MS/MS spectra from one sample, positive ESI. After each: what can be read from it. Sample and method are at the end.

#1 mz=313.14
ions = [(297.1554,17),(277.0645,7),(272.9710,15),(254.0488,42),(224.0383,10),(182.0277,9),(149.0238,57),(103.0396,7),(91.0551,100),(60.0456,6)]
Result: Low-mass fragments fit 103.0396 C4H7O3+, 91.0551 C7H7+. RT 3.5 min.

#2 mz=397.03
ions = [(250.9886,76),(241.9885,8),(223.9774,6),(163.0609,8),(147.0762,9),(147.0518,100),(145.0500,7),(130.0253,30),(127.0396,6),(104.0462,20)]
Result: Low-mass fragments fit 127.0396 C6H7O3+. RT 3.6 min.

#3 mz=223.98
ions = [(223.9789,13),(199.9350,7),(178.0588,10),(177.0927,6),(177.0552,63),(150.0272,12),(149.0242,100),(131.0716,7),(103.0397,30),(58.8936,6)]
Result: Unassigned. RT 3.6 min.

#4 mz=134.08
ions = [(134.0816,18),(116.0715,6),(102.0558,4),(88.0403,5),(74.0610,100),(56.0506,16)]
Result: Low-mass fragments fit 88.0403 C3H6NO2+. RT 3.6 min.

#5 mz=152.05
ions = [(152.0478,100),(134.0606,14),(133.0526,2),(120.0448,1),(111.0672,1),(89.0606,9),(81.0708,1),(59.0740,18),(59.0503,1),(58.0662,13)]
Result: Low-mass fragments fit 89.0606 C4H9O2+. RT 3.7 min.

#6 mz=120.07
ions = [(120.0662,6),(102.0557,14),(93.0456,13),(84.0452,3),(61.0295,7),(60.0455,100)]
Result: Low-mass fragments fit 93.0456 C5H5N2+. RT 3.7 min.

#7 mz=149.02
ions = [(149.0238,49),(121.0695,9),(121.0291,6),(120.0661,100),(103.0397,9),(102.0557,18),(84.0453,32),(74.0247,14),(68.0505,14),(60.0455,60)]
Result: Low-mass fragments fit 74.0247 C2H4NO2+. RT 3.7 min.

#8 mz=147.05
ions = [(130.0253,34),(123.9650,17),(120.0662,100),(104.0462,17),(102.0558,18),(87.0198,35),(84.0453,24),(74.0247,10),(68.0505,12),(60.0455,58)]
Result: Unknown. RT 3.7 min.

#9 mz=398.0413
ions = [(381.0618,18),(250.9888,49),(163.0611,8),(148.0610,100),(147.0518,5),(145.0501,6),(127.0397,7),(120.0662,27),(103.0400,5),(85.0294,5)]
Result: Low-mass fragments fit 127.0397 C6H7O3+, 120.0662 C4H10NO3+, 103.0400 C4H7O3+. RT 3.7 min.

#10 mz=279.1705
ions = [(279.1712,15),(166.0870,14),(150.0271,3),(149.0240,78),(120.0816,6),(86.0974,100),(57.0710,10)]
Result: Low-mass fragments fit 120.0816 C8H10N+, 86.0974 C5H12N+. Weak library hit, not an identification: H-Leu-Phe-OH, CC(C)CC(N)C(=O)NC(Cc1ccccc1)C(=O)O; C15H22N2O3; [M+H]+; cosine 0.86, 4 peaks. RT 3.7 min.

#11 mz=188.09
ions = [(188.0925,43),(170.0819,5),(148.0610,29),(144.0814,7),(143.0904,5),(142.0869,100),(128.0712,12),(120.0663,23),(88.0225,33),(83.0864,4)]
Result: Low-mass fragments fit 120.0663 C4H10NO3+. RT 3.7 min.

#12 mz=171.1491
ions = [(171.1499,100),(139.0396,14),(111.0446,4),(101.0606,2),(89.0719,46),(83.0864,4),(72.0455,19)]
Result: Low-mass fragments fit 89.0719 C3H9N2O+, 83.0864 C6H11+, 72.0455 C3H6NO+. RT 3.8 min.

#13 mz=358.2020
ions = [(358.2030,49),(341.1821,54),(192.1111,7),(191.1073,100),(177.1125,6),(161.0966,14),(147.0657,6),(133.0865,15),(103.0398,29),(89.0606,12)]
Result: Low-mass fragments fit 133.0865 C6H13O3+, 103.0398 C4H7O3+, 89.0606 C4H9O2+. RT 3.8 min.

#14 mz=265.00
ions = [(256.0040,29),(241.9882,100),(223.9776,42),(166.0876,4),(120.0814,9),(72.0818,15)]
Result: No annotation. RT 3.8 min.

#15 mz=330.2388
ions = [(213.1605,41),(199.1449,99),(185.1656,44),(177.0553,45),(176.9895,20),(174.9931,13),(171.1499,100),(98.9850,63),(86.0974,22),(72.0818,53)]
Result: Low-mass fragments fit 171.1499 C9H19N2O+, 86.0974 C5H12N+, 72.0818 C4H10N+. RT 3.8 min.

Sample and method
Sample origin: Avena barbata
Instrument: Q Exactive
Study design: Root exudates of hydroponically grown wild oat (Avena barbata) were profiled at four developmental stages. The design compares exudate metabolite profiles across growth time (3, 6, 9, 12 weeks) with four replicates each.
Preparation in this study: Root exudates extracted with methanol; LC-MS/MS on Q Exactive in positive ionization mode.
Material: root exudate
Time: 9 weeks
Setting: hydroponic culture
Extract: methanol
Method: positive mode, MS/MS, Q Exactive
Dataset: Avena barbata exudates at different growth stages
